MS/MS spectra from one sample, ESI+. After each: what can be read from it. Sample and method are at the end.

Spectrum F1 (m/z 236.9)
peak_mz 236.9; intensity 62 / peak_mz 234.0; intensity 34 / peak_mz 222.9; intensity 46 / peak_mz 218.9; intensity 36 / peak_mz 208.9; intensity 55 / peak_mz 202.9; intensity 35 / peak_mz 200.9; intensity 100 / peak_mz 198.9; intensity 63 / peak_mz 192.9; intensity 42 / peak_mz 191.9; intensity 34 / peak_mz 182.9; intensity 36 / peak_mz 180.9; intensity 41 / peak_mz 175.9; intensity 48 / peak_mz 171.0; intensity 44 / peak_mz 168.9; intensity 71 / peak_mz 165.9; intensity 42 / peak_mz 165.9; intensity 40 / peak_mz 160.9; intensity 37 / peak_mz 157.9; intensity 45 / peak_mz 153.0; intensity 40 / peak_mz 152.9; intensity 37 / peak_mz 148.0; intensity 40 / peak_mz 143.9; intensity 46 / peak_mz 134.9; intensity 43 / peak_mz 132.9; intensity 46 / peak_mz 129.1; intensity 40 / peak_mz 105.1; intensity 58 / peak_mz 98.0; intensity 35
Likely inorganic or metal-containing ion. Observed at 74 s.

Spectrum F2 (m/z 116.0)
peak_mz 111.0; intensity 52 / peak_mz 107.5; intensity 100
Likely inorganic or metal-containing ion. A better scan would help confirm this. Observed at 82 s.

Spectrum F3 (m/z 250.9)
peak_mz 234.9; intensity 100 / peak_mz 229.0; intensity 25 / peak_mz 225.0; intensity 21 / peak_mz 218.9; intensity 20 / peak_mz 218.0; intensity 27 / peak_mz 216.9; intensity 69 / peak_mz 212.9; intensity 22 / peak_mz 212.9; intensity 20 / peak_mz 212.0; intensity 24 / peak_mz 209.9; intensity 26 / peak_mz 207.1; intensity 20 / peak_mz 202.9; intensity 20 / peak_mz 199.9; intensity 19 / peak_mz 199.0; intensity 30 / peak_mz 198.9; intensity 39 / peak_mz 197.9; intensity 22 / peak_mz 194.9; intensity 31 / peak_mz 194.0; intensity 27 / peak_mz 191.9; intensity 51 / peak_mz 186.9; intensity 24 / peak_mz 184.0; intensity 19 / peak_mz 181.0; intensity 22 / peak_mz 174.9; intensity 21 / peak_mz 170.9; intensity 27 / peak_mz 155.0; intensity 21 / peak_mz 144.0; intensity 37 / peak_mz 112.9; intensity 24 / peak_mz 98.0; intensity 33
Likely inorganic or metal-containing ion. Observed at 122 s.

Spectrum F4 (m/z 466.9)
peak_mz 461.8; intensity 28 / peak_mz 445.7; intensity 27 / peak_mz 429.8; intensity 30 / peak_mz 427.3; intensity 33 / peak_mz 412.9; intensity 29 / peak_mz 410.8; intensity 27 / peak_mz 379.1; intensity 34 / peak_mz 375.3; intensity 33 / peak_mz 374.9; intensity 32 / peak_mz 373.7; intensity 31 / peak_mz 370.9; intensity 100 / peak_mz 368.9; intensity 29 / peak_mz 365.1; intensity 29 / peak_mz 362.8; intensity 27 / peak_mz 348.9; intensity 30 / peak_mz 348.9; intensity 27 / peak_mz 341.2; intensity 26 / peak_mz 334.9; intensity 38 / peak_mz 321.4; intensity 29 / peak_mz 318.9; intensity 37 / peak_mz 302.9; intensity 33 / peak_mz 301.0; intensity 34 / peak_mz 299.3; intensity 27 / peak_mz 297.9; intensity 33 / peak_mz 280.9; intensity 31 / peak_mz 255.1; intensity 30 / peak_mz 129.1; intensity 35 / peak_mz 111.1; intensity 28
Likely inorganic or metal-containing ion. Observed at 75 s.

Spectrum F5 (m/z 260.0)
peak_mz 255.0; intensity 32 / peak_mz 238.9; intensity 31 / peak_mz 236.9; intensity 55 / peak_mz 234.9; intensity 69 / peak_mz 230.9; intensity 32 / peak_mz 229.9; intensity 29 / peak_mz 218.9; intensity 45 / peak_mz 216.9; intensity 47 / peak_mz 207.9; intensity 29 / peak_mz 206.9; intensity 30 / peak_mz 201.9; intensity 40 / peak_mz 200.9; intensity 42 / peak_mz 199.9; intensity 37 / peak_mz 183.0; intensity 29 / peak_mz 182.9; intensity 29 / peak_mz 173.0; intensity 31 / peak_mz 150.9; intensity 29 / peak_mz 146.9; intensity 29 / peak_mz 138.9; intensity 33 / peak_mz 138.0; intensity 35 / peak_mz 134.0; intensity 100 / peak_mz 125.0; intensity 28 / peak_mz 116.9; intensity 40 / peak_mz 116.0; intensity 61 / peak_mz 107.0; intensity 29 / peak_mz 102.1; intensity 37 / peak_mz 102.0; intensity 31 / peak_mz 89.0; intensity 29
Likely inorganic or metal-containing ion. Observed at 113 s.

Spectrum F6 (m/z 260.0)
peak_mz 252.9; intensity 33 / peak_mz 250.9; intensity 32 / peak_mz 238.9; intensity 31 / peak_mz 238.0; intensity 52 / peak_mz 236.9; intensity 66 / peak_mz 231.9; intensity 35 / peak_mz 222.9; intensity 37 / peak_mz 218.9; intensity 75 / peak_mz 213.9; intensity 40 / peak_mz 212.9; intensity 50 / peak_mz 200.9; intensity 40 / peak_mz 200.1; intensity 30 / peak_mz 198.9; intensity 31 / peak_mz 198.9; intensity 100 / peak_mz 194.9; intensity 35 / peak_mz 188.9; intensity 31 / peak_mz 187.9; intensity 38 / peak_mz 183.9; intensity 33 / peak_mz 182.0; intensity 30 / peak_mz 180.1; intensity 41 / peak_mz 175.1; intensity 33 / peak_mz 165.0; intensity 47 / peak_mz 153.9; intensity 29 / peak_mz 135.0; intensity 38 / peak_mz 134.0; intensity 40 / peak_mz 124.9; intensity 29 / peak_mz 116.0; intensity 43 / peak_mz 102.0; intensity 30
Likely inorganic or metal-containing ion. Observed at 89 s.

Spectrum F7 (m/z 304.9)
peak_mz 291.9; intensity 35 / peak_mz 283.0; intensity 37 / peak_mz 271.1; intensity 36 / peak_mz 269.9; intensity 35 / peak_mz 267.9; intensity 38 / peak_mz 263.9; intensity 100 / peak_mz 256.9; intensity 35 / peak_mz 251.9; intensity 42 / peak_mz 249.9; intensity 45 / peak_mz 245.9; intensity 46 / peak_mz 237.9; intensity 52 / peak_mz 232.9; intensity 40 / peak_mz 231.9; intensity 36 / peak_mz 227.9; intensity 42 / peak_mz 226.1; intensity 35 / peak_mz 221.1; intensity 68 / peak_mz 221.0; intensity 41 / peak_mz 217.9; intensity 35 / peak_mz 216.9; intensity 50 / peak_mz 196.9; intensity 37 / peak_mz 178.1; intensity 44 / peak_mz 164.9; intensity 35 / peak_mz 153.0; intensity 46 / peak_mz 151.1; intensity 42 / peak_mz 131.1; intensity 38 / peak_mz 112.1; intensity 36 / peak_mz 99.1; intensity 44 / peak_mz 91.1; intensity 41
Likely inorganic or metal-containing ion. Observed at 87 s.

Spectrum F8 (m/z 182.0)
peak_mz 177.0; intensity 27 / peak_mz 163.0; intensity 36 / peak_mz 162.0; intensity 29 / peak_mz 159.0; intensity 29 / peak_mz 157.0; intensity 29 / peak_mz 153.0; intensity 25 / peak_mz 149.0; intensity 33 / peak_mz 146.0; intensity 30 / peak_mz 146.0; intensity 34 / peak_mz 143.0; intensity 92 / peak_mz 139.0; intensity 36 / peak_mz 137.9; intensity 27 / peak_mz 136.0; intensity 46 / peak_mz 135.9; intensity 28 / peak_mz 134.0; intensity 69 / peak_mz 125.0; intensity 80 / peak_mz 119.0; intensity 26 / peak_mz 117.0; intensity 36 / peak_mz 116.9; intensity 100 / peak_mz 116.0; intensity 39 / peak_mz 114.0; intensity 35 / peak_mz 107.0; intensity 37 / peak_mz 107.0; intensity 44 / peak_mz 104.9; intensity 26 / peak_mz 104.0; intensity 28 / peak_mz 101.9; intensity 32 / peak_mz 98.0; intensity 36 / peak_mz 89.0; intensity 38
Likely inorganic or metal-containing ion. Observed at 89 s.

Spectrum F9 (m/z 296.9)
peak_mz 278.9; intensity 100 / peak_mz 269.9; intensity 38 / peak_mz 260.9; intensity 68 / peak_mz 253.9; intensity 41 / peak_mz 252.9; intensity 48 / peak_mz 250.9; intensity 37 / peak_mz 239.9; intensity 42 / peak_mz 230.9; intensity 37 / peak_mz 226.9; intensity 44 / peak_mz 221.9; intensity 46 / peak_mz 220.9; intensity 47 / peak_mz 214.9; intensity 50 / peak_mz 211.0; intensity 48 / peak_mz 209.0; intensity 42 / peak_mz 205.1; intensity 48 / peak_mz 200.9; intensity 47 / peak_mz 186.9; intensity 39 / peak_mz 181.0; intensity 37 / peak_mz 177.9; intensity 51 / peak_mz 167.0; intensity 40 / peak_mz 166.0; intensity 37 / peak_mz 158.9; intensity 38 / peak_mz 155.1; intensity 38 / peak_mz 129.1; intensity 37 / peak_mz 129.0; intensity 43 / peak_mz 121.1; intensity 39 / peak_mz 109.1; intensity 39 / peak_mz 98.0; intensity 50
Likely inorganic or metal-containing ion. Observed at 122 s.

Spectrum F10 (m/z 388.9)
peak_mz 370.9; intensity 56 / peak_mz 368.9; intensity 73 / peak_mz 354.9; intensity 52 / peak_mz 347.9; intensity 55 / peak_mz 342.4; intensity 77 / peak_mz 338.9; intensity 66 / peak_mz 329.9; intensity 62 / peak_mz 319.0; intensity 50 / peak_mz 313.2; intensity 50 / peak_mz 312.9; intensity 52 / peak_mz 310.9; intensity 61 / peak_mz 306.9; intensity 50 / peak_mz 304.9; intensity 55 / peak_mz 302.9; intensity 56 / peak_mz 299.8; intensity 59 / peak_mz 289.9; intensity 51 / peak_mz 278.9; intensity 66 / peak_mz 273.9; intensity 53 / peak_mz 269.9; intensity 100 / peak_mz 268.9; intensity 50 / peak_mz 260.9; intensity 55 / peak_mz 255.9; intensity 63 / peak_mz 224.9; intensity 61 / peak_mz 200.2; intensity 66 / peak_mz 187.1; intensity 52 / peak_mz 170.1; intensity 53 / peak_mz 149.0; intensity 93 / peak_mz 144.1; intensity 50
Likely inorganic or metal-containing ion. Observed at 70 s.

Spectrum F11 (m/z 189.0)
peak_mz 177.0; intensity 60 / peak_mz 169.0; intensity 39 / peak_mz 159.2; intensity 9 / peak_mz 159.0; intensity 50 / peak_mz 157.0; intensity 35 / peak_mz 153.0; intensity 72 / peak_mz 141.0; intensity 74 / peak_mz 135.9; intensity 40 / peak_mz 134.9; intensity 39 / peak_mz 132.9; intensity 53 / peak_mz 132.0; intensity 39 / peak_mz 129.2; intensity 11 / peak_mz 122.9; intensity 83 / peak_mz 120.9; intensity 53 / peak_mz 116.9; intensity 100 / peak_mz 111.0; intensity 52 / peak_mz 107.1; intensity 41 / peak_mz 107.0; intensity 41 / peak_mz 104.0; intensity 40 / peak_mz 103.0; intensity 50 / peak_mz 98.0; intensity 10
Likely inorganic or metal-containing ion. Observed at 71 s.

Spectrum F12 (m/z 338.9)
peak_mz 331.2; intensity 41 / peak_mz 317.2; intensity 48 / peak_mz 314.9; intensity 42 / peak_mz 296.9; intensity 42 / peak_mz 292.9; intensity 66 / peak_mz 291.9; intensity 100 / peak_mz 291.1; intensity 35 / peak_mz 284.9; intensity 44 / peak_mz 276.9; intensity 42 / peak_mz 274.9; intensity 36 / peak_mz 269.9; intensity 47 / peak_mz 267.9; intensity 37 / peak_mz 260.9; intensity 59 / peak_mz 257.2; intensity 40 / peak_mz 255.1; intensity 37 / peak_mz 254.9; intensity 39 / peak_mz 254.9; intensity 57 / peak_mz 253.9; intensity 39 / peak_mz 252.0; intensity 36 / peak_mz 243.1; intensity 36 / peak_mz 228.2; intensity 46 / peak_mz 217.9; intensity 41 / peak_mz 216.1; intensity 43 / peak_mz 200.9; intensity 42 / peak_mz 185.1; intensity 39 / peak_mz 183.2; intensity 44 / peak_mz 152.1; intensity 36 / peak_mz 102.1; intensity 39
Likely inorganic or metal-containing ion. Observed at 110 s.

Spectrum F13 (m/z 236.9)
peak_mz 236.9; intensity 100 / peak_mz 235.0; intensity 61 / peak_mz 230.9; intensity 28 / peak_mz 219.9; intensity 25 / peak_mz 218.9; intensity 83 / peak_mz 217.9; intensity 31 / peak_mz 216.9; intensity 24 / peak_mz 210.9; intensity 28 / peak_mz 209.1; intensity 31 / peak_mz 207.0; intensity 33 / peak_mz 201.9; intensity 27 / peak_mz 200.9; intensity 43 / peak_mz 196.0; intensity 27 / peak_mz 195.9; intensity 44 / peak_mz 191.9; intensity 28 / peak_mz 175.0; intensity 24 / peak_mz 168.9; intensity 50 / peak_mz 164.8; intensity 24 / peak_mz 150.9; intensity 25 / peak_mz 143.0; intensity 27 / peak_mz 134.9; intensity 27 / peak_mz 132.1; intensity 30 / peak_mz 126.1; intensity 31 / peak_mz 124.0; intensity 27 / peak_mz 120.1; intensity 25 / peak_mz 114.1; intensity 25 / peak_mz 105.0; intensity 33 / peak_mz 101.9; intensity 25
Likely inorganic or metal-containing ion. Observed at 71 s.

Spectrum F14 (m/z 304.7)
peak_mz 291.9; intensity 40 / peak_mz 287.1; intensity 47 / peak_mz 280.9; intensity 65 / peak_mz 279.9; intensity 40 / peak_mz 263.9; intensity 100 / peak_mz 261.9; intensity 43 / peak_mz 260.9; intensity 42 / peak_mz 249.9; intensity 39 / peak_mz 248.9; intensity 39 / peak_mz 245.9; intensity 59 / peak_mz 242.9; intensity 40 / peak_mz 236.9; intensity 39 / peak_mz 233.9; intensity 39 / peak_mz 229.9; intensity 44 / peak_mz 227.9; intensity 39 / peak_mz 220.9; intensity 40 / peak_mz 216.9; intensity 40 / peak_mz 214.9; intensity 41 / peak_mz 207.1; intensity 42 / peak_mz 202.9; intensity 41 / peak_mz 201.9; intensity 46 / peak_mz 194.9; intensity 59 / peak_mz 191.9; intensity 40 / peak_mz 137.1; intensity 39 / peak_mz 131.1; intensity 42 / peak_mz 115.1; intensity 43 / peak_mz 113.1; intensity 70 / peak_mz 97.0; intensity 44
Likely inorganic or metal-containing ion. Observed at 119 s.

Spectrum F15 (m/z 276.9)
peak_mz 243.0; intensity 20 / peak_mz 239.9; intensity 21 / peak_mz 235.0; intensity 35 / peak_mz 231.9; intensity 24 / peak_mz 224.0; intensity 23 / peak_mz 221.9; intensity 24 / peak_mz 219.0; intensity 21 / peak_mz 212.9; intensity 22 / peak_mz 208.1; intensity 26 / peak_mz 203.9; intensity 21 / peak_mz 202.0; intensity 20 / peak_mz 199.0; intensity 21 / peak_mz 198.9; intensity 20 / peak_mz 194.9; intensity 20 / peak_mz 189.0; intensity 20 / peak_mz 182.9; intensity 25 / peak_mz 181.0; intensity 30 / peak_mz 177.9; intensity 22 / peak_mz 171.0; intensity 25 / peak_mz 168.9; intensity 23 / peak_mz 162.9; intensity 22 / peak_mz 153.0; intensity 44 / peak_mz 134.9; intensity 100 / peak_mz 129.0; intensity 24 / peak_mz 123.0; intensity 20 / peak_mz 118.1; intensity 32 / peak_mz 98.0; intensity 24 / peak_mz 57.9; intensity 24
Likely inorganic or metal-containing ion. Observed at 67 s.

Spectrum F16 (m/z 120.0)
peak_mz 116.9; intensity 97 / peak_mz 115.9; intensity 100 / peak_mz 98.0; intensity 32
Likely inorganic or metal-containing ion. Observed at 67 s.

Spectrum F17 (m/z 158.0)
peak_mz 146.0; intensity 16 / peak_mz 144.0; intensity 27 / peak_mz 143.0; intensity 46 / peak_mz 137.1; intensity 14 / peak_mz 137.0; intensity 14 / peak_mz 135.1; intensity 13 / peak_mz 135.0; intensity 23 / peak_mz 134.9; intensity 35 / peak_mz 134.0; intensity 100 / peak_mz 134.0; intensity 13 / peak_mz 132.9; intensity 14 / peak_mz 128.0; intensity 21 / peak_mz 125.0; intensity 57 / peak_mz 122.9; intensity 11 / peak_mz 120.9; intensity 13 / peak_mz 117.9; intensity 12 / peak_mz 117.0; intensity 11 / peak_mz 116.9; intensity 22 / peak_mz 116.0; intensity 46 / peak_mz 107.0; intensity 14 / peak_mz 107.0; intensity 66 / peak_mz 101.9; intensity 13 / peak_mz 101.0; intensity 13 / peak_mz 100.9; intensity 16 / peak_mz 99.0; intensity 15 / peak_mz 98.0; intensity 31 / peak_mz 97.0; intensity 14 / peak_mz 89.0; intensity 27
Likely inorganic or metal-containing ion. Observed at 78 s.

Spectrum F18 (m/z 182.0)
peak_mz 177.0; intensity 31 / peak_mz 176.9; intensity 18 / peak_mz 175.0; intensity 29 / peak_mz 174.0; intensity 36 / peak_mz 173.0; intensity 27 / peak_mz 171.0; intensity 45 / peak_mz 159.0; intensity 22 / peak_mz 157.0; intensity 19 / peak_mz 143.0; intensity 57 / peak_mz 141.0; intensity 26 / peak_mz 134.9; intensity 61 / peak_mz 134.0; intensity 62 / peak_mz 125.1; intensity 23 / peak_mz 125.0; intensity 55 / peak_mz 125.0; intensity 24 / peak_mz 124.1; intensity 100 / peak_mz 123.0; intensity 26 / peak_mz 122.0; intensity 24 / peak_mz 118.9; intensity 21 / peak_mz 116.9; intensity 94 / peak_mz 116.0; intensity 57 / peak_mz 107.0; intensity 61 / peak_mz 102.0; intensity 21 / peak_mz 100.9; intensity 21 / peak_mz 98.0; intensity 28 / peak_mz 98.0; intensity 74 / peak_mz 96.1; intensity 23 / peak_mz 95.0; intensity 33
Likely inorganic or metal-containing ion. Observed at 120 s.

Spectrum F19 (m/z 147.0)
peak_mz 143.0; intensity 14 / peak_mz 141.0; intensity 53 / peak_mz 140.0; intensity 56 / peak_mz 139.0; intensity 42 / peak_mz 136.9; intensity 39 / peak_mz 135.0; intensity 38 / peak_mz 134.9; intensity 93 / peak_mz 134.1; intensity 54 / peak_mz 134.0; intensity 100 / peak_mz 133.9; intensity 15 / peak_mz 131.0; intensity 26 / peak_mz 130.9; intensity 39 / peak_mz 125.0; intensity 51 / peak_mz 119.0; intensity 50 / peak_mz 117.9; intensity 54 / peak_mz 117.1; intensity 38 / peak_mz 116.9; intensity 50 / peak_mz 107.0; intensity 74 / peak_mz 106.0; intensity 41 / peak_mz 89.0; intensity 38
Likely inorganic or metal-containing ion. Observed at 91 s.

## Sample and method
Organism: Homo sapiens
MS platform: maXis
Material: sputum
Method: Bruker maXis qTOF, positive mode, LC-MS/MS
Extract: ethyl acetate then methanol
Clinical group: cystic fibrosis
Study: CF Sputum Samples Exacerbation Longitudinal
